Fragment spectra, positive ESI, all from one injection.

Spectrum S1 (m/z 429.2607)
55.0546 2 <C4H7+>, 57.0703 2 <C4H9+>, 69.0701 10 <C5H9+>, 71.0855 2 <C5H11+>, 81.0700 8 <C6H9+>, 83.0855 2 <C6H11+>, 87.0440 3 <C4H7O2+>, 93.0699 4 <C7H9+>, 95.0854 4 <C7H11+>, 105.0695 3 <C8H9+>, 107.0853 2 <C8H11+>, 109.1011 2 <C8H13+>, 111.1167 3 <C8H15+>, 119.0852 3 <C9H11+>, 121.1006 2 <C9H13+>, 135.1161 2 <C10H15+>, 149.0593 3 <C9H9O2+>, 161.0955 3 <C11H13O+>, 163.0747 2 <C10H11O2+>, 173.0958 3 <C12H13O+>, 175.0754 2 <C11H11O2+>, 191.1055 2, 193.0861 4 <C11H13O3+>, 227.1421 2 <C16H19O+>, 259.2042 2 <C16H28NaO+>, 261.1840 6 <C17H25O2+>, 277.2156 2 <C18H29O2+>, 279.1942 2, 283.1671 2 <C17H24NaO2+>, 301.1781 2 <C17H26NaO3+>, 303.1940 2, 321.2043 2 <C17H30NaO4+>, 365.2821 2, 393.2797 7, 411.2891 10, 429.2592 100 <C24H38NaO5+ (precursor)>
ID: Tentative composition C24H38NaO5+. Retention time: 254 s.

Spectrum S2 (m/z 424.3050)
59.0608 37, 60.0448 10, 67.0545 16 <C5H7+>, 69.0702 28 <C5H9+>, 71.0494 12 <C4H7O+>, 79.0543 20 <C6H7+>, 81.0701 25 <C6H9+>, 91.0541 28 <C7H7+>, 93.0698 27 <C7H9+>, 95.0857 14 <C7H11+>, 97.0649 12 <C6H9O+>, 101.0709 100, 105.0699 19 <C8H9+>, 107.0855 15 <C8H11+>, 117.0698 32 <C9H9+>, 119.0853 24 <C9H11+>, 121.1008 11 <C9H13+>, 129.0697 21 <C10H9+>, 131.0855 30 <C10H11+>, 133.1012 14 <C10H13+>, 135.0809 10 <C9H11O+>, 141.0699 17 <C11H9+>, 143.0855 25 <C11H11+>, 145.1011 32 <C11H13+>, 147.0801 12 <C10H11O+>, 157.1013 18 <C12H13+>, 159.1170 22 <C12H15+>, 169.1011 39 <C13H13+>, 171.1170 10 <C13H15+>, 181.1013 19 <C14H13+>, 183.1169 18 <C14H15+>, 184.0728 15 <C9H12O4+•>, 185.1325 26 <C14H17+>, 187.1115 25 <C13H15O+>, 209.1322 24 <C16H17+>, 227.1431 13 <C16H19O+>
ID: Likely formula C24H38O5 ([M+NH4]+, ion C24H42NO5+). Retention time: 255 s.

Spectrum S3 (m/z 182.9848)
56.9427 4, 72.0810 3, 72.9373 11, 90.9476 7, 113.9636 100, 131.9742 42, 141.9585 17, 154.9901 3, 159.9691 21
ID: Likely inorganic or metal-containing ion. Retention time: 259 s.

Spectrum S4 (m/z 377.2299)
57.0704 9 <C4H9+>, 67.0546 18 <C5H7+>, 69.0702 11 <C5H9+>, 81.0699 21 <C6H9+>, 91.0541 24 <C7H7+>, 93.0697 10 <C7H9+>, 95.0854 17 <C7H11+>, 105.0700 23 <C8H9+>, 107.0855 11 <C8H11+>, 117.0699 34 <C9H9+>, 119.0857 16 <C9H11+>, 129.0694 20 <C10H9+>, 131.0855 35 <C10H11+>, 133.1009 10 <C10H13+>, 141.0699 17 <C11H9+>, 143.0846 16 <C11H11+>, 145.1007 16 <C11H13+>, 147.1165 11 <C11H15+>, 155.0854 12 <C12H11+>, 159.1167 13 <C12H15+>, 169.1011 11 <C13H13+>, 173.1321 16 <C13H17+>, 175.1483 10 <C13H19+>, 183.1165 39 <C14H15+>, 185.1319 13 <C14H17+>, 187.1480 15 <C14H19+>, 189.1638 9 <C14H21+>, 197.1319 14 <C15H17+>, 201.1637 22 <C15H21+>, 257.2257 9 <C19H29+>, 265.1401 17 <C13H22NaO4+>, 267.2107 48, 285.2209 47 <C20H29O+ (H5NaO4 lost)>, 291.1566 14 <C15H24NaO4+ (C5H10O lost)>, 359.2617 11, 377.2293 100 <C20H34NaO5+ (precursor)>
ID: Tentative composition C20H34NaO5+. Another ion of the same compound would help confirm this. Retention time: 259 s.

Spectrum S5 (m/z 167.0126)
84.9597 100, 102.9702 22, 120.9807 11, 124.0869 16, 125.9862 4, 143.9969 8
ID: Likely calcium adduct ion: CaC5H7N2O2+. Retention time: 260 s.

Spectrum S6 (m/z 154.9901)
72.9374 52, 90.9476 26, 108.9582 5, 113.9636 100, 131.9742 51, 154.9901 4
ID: Likely inorganic or metal-containing ion. Retention time: 261 s.

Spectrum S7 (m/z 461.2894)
55.0546 7 <C4H7+>, 69.0702 97 <C5H9+>, 73.0286 9 <C3H5O2+>, 81.0700 13 <C6H9+>, 83.0856 3, 89.0597 11, 95.0854 6 <C7H11+>, 109.0649 6 <C7H9O+>, 111.1168 65 <C8H15+>, 127.0753 19 <C7H11O2+>, 133.0860 6, 133.1011 5 <C10H13+>, 137.0594 6 <C8H9O2+>, 161.0963 16 <C11H13O+>, 179.1066 100 <C11H15O2+>, 180.1111 6, 189.0907 12 <C12H13O2+>, 201.1276 4 <C14H17O+>, 203.1428 4, 207.1017 15 <C12H15O3+>, 215.1432 10 <C15H19O+>, 243.1391 3, 271.2057 14 <C19H27O+>, 289.2155 84 <C19H29O2+>, 290.2190 7, 299.2003 7 <C20H27O2+>, 317.2110 5 <C20H29O3+>, 335.2202 7 <C20H31O4+>, 447.3477 7
ID: Tentative composition C27H41O6+. Retention time: 264 s.

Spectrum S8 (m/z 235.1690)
57.0703 16 <C4H9+ (*C(C)(C)C)>, 67.0545 1 <C5H7+>, 81.0698 1 <C6H9+>, 91.0541 1 <C7H7+ benzyl/tropylium>, 119.0855 1 <C9H11+>, 123.0439 2 <C7H7O2+>, 161.1327 1, 179.1067 24 <C11H15O2+ (*c1cc(C=O)cc(C(C)(C)C)c1O)>, 194.0955 2, 235.1692 100 <C15H23O2+ (precursor)>
ID: [M+H]+ of C15H22O2, probably 3,5-Ditert-butyl-4-hydroxybenzaldehyde, CC(C)(C)c1cc(C=O)cc(C(C)(C)C)c1O. Retention time: 264 s.
Ranked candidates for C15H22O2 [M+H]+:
- 3,5-Ditert-butyl-4-hydroxybenzaldehyde, CC(C)(C)c1cc(C=O)cc(C(C)(C)C)c1O: 0.86
- 3,5-Di-tert-butylsalicylaldehyde, CC(C)(C)c1cc(C=O)c(O)c(C(C)(C)C)c1: 0.06
- none of these: 0.08

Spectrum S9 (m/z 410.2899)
55.0546 16 <C4H7+>, 57.0704 23 <C4H9+>, 59.0607 32, 62.0606 10, 67.0545 21 <C5H7+>, 69.0702 81 <C5H9+>, 81.0336 9 <C5H5O+>, 81.0701 37 <C6H9+>, 91.0541 17 <C7H7+>, 93.0699 32 <C7H9+>, 95.0855 41 <C7H11+>, 105.0698 20 <C8H9+>, 107.0491 10 <C7H7O+>, 107.0855 24 <C8H11+>, 109.1013 20 <C8H13+>, 111.1168 21 <C8H15+>, 117.0696 18 <C9H9+>, 119.0855 21 <C9H11+>, 121.1015 18 <C9H13+>, 123.1169 9 <C9H15+>, 131.0853 28 <C10H11+>, 133.1012 17 <C10H13+>, 143.0858 9 <C11H11+>, 145.1011 25 <C11H13+>, 149.1328 9 <C11H17+>, 157.1009 21 <C12H13+>, 159.1167 9 <C12H15+>, 173.0962 9 <C12H13O+>, 183.1174 9 <C14H15+>, 209.1329 9 <C16H17+>, 223.1482 9 <C17H19+>, 239.1433 16, 373.2346 100, 374.2391 44, 375.2643 16, 393.2787 45
ID: Likely formula C23H36O5 ([M+NH4]+, ion C23H40NO5+). Retention time: 265 s.
Ranked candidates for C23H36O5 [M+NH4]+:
- CCCC1(C(O)CC=CC2C(O)CC(=O)C2CC=CCCCC(=O)O)CCC1: 0.08
- CCCCC1(C(O)C=CC2C(O)CC(=O)C2CC=CCCCC(=O)O)CCC1: 0.07
- CCCCC(C)(C)C(O)C=CC1C(CC=CCCCC(=O)O)C2OC1C1OC21: 0.05
- CC(C)=CCC(C)(C)C(O)C=CC1C(O)CC(=O)C1CC=CCCCC(=O)O: 0.04
- none of these: 0.76

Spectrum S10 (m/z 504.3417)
86.0965 23 <C5H12N+>, 104.1069 100 <C5H14NO+>, 146.9817 9 <C2H5NaO4P+>, 445.2688 74 <C21H43NaO6P+ (C3H9N lost)>, 446.2717 6, 504.3424 18 <C24H52NNaO6P+ (precursor)>
ID: Tentatively the lipid LPC O-16:0 (C24H52NO6P, [M+Na]+). Retention time: 265 s.

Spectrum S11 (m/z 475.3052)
55.0548 10 <C4H7+>, 69.0702 21 <C5H9+>, 81.0700 19 <C6H9+>, 83.0857 21 <C6H11+>, 89.0598 19, 95.0853 16 <C7H11+>, 97.1011 21 <C7H13+>, 104.1070 73, 105.0698 9 <C8H9+>, 107.0857 9 <C8H11+>, 109.1012 10 <C8H13+>, 119.0856 10 <C9H11+>, 123.1165 13 <C9H15+>, 127.0754 26 <C7H11O2+>, 132.1018 13, 133.0858 16, 133.1014 10 <C10H13+>, 137.0594 15 <C8H9O2+>, 149.0961 9 <C10H13O+>, 151.0754 8 <C9H11O2+>, 159.1169 10 <C12H15+>, 161.0961 16 <C11H13O+>, 177.0910 17 <C11H13O2+>, 191.1067 8 <C12H15O2+>, 201.1274 32 <C14H17O+>, 203.1435 8 <C14H19O+>, 205.1227 16 <C13H17O2+>, 215.1434 17 <C15H19O+>, 219.1380 14 <C14H19O2+>, 229.1593 8 <C16H21O+>, 267.2101 12 <C20H27+>, 285.2207 34 <C20H29O+>, 303.2312 100 <C20H31O2+>, 304.2350 8, 313.2165 16 <C21H29O2+>, 447.3469 10
ID: Likely formula C28H42O6 ([M+H]+, ion C28H43O6+). Retention time: 266 s.

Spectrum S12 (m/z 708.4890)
57.0703 45 <C4H9+>, 87.0441 19 <C4H7O2+>, 89.0597 100 <C4H9O2+>, 121.0649 15 <C8H9O+>, 131.0704 9 <C6H11O3+>, 133.0859 63 <C6H13O3+>, 147.0805 14 <C10H11O+>, 149.0963 4, 165.0911 9 <C10H13O2+>, 175.0957 5 <C8H15O4+>, 177.1122 18 <C8H17O4+>, 184.0733 22 <C9H12O4+•>, 191.1069 4, 233.1897 21 <C16H25O+>, 274.1224 3, 277.2160 29 <C18H29O2+>
ID: [M+NH4]+ of C36H66O12; best candidate, uncertain: Octoxynol-11, CC(C)(C)CC(C)(C)c1ccc(OCCOCCOCCOCCOCCOCCOCCOCCOCCOCCOCCO)cc1. Likely class: Benzene and substituted derivatives. Retention time: 266 s.
Ranked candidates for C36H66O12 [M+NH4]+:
- Octoxynol-11, CC(C)(C)CC(C)(C)c1ccc(OCCOCCOCCOCCOCCOCCOCCOCCOCCOCCOCCO)cc1: 0.63
- CCCCCCCCc1ccc(OCCOCCOCCOCCOCCOCCOCCOCCOCCOCCOCCO)cc1: 0.05
- none of these: 0.32

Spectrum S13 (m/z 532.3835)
57.0703 51 <C4H9+ (*C(C)(C)C)>, 87.0440 10 <C4H7O2+>, 89.0597 100, 93.0699 3, 121.0647 37 <C8H9O+>, 131.0701 3, 133.0858 68, 147.0802 13 <C10H11O+>, 149.0961 4 <C10H13O+>, 165.0909 27 <C10H13O2+>, 177.1122 18, 191.1065 3, 209.1171 11 <C12H17O3+>, 233.1897 25 <C16H25O+ (*CCOc1ccc(C(C)(C)CC(C)(C)C)cc1)>, 277.2155 32 <C18H29O2+ (*CCOCCOc1ccc(C(C)(C)CC(C)(C)C)cc1)>, 315.1795 3, 321.2417 7, 403.2323 22 <C20H35O8+ (*c1ccc(OCCOCCOCCOCCOCCOCCOCCO)cc1)>, 447.3468 4, 515.3573 16 <C28H51O8+ (NH3 lost)>
ID: [M+NH4]+ of C28H50O8, probably CC(C)(C)CC(C)(C)c1ccc(OCCOCCOCCOCCOCCOCCOCCO)cc1. Likely class: Benzene and substituted derivatives. Retention time: 268 s.
Ranked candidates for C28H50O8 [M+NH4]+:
- CC(C)(C)CC(C)(C)c1ccc(OCCOCCOCCOCCOCCOCCOCCO)cc1: 0.77
- none of these: 0.23

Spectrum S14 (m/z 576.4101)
57.0703 49 <C4H9+>, 87.0440 15 <C4H7O2+>, 89.0597 100 <C4H9O2+>, 121.0647 29 <C8H9O+>, 131.0704 4 <C6H11O3+>, 133.0858 69 <C6H13O3+>, 147.0804 12 <C10H11O+>, 149.0964 4 <C10H13O+>, 165.0910 22 <C10H13O2+>, 177.1122 19 <C8H17O4+>, 191.1062 3, 209.1172 7 <C12H17O3+>, 221.1389 3, 233.1900 24 <C16H25O+>, 259.2058 3, 277.2155 38 <C18H29O2+>, 278.2196 3, 321.2425 6, 447.2583 10 <C22H39O9+>, 447.3473 5 <C28H47O4+>, 559.3833 11 <C30H55O9+ (NH3 lost)>, 576.4137 3 <C30H58NO9+ (precursor)>
ID: [M+NH4]+ of C30H54O9; best candidate, uncertain: Anapoe-X-114, CC(C)(C)CC(C)(C)c1ccc(OCCOCCOCCOCCOCCOCCOCCOCCO)cc1. Retention time: 268 s.
Ranked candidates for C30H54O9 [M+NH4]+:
- Anapoe-X-114, CC(C)(C)CC(C)(C)c1ccc(OCCOCCOCCOCCOCCOCCOCCOCCO)cc1: 0.54
- CCCCCCCCc1ccc(OCCOCCOCCOCCOCCOCCOCCOCCO)cc1: 0.11
- none of these: 0.35

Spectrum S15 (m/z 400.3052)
57.0703 48 <C4H9+ (*C(C)(C)C)>, 89.0597 56, 93.0699 6 <C7H9+>, 121.0647 66 <C8H9O+>, 133.0858 27, 147.0804 7 <C10H11O+>, 165.0910 43 <C10H13O2+>, 177.1122 7, 183.1015 5 <C10H15O3+>, 209.1171 11 <C12H17O3+>, 233.1899 5, 271.1536 100 <C14H23O5+ (*c1ccc(OCCOCCOCCOCCO)cc1)>, 272.1571 6, 277.2157 6, 337.2369 5 <C20H33O4+ (*OCCOCCOCCOc1ccc(C(C)(C)CC(C)(C)C)cc1)>, 383.2795 8 <C22H39O5+ (NH3 lost)>
ID: [M+NH4]+ of C22H38O5, probably Triton X-45(n=4), CC(C)(C)CC(C)(C)c1ccc(OCCOCCOCCOCCO)cc1. Likely class: Benzene and substituted derivatives. Retention time: 269 s.
Ranked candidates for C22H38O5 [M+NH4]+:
- Triton X-45(n=4), CC(C)(C)CC(C)(C)c1ccc(OCCOCCOCCOCCO)cc1: 0.80
- none of these: 0.20

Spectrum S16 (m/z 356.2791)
57.0703 60 <C4H9+ (*C(C)(C)C)>, 69.0701 5 <C5H9+>, 73.0286 8 <C3H5O2+>, 81.0700 6 <C6H9+>, 85.0648 3, 89.0597 42, 93.0698 11 <C7H9+>, 95.0490 4 <C6H7O+>, 95.0855 5 <C7H11+>, 97.0648 4 <C6H9O+>, 109.1012 3, 121.0647 71 <C8H9O+>, 121.1009 9 <C9H13+>, 133.0858 20, 139.0753 7 <C8H11O2+>, 139.1117 10 <C9H15O+>, 147.0802 5 <C10H11O+>, 165.0910 54 <C10H13O2+>, 181.1588 7 <C12H21O+>, 209.1174 3, 217.1433 5 <C11H21O4+>, 227.1277 100 <C12H19O4+ (*c1ccc(OCCOCCOCCO)cc1)>, 228.1315 5, 255.1589 6 <C14H23O4+>, 277.2156 7 <C18H29O2+ (*CCOCCOc1ccc(C(C)(C)CC(C)(C)C)cc1)>, 278.2195 3, 305.2104 9, 306.2138 5, 337.2372 3
ID: [M+NH4]+ of C20H34O4, probably CC(C)(C)CC(C)(C)c1ccc(OCCOCCOCCO)cc1. Likely class: Benzene and substituted derivatives. Retention time: 269 s.
Ranked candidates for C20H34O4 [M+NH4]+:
- CC(C)(C)CC(C)(C)c1ccc(OCCOCCOCCO)cc1: 0.71
- none of these: 0.29

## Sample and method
Source given for the study: environmental samples
MS platform: Q Exactive
Preparation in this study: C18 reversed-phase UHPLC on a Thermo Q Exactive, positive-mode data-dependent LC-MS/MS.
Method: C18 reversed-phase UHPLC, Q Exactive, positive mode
Study: EMP 500 Metabolomics
Tags: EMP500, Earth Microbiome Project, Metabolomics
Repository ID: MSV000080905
